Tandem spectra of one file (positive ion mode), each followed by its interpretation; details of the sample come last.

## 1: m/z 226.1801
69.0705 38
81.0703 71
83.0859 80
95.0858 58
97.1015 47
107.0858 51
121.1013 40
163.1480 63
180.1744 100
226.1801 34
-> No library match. No formula scored well. Fragments with one fitting formula: 163.1480 C12H19+, 121.1013 C9H13+, 107.0858 C8H11+, 97.1015 C7H13+, 95.0858 C7H11+, 83.0859 C6H11+, 81.0703 C6H9+, 69.0705 C5H9+. RT = 205 s

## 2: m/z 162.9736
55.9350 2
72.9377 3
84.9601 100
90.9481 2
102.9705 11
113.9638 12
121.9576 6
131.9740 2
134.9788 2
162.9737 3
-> Likely inorganic or metal-containing ion. Confidence 0.80. RT = 206 s

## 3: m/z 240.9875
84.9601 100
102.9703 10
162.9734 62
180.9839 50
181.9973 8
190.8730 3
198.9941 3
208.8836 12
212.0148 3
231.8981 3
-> Likely inorganic or metal-containing ion. Confidence 0.80. RT = 207 s

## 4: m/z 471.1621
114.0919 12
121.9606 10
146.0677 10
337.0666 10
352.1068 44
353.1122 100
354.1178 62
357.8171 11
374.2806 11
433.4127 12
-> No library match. No formula scored well. Fragments with one fitting formula: 114.0919 C6H12NO+. RT = 209 s

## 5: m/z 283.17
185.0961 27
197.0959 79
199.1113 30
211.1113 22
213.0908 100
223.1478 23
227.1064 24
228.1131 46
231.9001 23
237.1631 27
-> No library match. No formula scored well. RT = 210 s

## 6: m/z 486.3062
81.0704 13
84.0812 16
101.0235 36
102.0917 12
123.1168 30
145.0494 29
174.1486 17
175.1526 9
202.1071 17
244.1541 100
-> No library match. No formula scored well. Fragments with one fitting formula: 123.1168 C9H15+, 102.0917 C5H12NO+, 101.0235 C4H5O3+, 84.0812 C5H10N+, 81.0704 C6H9+. RT = 210 s

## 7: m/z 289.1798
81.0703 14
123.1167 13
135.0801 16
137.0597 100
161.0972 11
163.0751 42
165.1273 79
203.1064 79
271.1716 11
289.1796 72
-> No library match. No formula scored well. Fragments with one fitting formula: 123.1167 C9H15+, 81.0703 C6H9+. RT = 213 s

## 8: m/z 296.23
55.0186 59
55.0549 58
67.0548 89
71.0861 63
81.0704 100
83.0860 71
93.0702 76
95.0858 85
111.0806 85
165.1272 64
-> The ion is C18H31O3+. The selected precursor is its M+1 isotope peak. Confidence 0.93. RT = 213 s

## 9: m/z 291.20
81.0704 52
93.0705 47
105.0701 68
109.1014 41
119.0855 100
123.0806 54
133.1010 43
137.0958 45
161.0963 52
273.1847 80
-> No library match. No formula scored well. Fragments with one fitting formula: 81.0704 C6H9+. RT = 213 s

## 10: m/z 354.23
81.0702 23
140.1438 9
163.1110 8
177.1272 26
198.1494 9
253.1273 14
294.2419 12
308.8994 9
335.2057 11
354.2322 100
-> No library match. No formula scored well. Fragments with one fitting formula: 140.1438 C9H18N+, 81.0702 C6H9+. RT = 213 s

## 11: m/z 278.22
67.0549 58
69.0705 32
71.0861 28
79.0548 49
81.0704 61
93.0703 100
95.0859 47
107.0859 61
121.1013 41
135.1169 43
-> Tentative composition C18H29O2+. The selected precursor is its M+1 isotope peak. Confidence 0.87. RT = 214 s

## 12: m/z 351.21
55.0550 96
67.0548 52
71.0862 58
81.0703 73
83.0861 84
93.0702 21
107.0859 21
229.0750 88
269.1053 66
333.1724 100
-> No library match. No formula scored well. Fragments with one fitting formula: 107.0859 C8H11+, 93.0702 C7H9+, 83.0861 C6H11+, 81.0703 C6H9+, 71.0862 C5H11+, 67.0548 C5H7+. RT = 214 s

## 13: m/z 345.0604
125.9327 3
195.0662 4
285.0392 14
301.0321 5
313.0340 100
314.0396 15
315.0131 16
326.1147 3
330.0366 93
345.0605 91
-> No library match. No formula scored well. RT = 217 s

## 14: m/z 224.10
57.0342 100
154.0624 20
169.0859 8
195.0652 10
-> Likely formula C12H14O4 ([M+H]+, ion C12H15O4+). The selected precursor is its M+1 isotope peak. Confidence 0.75. RT = 218 s

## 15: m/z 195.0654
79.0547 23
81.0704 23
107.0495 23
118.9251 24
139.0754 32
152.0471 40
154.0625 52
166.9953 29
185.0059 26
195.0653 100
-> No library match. No formula scored well. Fragments with one fitting formula: 107.0495 C7H7O+, 81.0704 C6H9+, 79.0547 C6H7+. RT = 218 s

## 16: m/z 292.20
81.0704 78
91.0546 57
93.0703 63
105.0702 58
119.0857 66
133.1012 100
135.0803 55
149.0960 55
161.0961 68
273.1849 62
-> Tentative composition C18H27O3+. The selected precursor is its M+1 isotope peak. Confidence 0.66. RT = 220 s

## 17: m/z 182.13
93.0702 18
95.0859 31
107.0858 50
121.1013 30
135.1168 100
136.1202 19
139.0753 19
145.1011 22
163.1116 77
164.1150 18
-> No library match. No formula scored well. Fragments with one fitting formula: 135.1168 C10H15+, 121.1013 C9H13+, 107.0858 C8H11+, 95.0859 C7H11+, 93.0702 C7H9+. RT = 222 s

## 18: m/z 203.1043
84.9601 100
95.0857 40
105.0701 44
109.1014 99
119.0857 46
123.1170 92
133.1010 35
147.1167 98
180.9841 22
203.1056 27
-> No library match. No formula scored well. Fragments with one fitting formula: 147.1167 C11H15+, 133.1010 C10H13+, 123.1170 C9H15+, 119.0857 C9H11+, 109.1014 C8H13+, 105.0701 C8H9+, 95.0857 C7H11+. RT = 223 s

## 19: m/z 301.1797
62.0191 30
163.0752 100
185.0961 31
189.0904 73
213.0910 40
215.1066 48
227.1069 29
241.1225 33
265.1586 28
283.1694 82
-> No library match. No formula scored well. RT = 223 s

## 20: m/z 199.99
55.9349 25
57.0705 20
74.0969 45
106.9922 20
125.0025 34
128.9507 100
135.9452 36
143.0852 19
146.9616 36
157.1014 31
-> Likely iron adduct ion: FeC4H13O3Cl+. Confidence 0.94. RT = 225 s

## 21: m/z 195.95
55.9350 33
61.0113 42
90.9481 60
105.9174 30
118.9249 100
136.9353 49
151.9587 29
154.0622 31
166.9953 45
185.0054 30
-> Likely iron adduct ion: FeC4H4N4S+. Confidence 0.97. RT = 225 s

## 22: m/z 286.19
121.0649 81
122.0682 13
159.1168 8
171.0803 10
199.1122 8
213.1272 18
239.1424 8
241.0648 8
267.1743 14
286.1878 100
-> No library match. No formula scored well. Fragments with one fitting formula: 159.1168 C12H15+, 121.0649 C8H9O+. RT = 226 s

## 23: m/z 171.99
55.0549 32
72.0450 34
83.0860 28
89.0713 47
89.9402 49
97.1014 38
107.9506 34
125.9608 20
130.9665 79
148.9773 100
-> Likely inorganic or metal-containing ion. Confidence 0.80. RT = 227 s

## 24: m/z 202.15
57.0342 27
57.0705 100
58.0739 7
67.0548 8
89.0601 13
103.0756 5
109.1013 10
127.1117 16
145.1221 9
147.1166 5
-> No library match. No formula scored well. RT = 228 s

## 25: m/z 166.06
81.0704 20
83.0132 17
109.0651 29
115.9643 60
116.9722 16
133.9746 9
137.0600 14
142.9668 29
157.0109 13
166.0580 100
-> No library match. No formula scored well. Fragments with one fitting formula: 83.0132 C4H3O2+. RT = 230 s

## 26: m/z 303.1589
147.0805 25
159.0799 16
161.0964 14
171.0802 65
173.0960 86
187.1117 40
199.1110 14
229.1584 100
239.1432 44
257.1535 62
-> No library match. No formula scored well. RT = 231 s

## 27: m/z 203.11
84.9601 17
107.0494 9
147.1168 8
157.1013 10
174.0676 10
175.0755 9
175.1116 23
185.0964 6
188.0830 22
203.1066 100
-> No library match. No formula scored well. RT = 232 s

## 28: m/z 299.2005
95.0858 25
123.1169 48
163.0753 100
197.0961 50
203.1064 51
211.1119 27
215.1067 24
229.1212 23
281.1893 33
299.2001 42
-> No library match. No formula scored well. Fragments with one fitting formula: 123.1169 C9H15+, 95.0858 C7H11+. RT = 232 s

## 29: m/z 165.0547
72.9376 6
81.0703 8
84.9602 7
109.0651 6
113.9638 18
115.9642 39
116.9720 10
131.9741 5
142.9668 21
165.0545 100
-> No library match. No formula scored well. Fragments with one fitting formula: 109.0651 C7H9O+. RT = 232 s

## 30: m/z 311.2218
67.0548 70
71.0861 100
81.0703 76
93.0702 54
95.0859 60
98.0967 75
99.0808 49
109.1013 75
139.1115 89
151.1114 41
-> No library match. No formula scored well. Fragments with one fitting formula: 109.1013 C8H13+, 99.0808 C6H11O+, 98.0967 C6H12N+, 95.0859 C7H11+, 93.0702 C7H9+, 81.0703 C6H9+, 71.0861 C5H11+, 67.0548 C5H7+. RT = 233 s

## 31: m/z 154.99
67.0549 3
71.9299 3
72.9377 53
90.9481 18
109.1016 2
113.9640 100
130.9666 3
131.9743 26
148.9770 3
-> Likely inorganic or metal-containing ion. Confidence 0.80. RT = 234 s

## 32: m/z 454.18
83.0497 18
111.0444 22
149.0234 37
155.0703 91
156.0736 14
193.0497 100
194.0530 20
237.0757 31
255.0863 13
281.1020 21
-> Tentative composition C22H29O10+. The selected precursor is its M+1 isotope peak. Confidence 0.68. RT = 234 s

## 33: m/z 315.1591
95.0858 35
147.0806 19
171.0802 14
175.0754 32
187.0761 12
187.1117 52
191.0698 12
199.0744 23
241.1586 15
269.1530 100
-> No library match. No formula scored well. Fragments with one fitting formula: 95.0858 C7H11+. RT = 235 s

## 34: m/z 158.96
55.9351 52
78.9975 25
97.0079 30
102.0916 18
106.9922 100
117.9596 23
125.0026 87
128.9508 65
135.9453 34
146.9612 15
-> Likely calcium adduct ion: CaC4H2NO2Na+. Confidence 0.69. RT = 237 s

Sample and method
Sample origin: Euphorbiaceae
Mass spectrometer: Q-Exactive Plus
Preparation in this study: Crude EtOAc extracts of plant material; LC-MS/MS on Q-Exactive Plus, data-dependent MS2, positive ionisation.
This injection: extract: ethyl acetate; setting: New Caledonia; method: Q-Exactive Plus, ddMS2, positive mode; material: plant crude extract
Study: New Caledonian Euphorbiaceae part2
Accession: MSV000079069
